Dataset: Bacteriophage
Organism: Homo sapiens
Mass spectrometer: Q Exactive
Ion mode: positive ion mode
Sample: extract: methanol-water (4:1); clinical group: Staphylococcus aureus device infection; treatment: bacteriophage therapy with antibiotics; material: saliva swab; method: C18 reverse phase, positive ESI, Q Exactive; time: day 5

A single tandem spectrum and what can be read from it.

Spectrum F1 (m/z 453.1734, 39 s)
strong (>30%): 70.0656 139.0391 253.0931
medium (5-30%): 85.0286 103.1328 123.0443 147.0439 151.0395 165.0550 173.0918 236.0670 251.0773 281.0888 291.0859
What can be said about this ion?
Candidate ion formulas, none certain: C18H25N6O8+, score 0.17. Fragments with one fitting formula: 173.0918 C7H13N2O3+, 139.0391 C7H7O3+, 123.0443 C7H7O2+, 85.0286 C4H5O2+, 70.0656 C4H8N+. Often a marker: 70.0656 (proline immonium); isomers are possible.
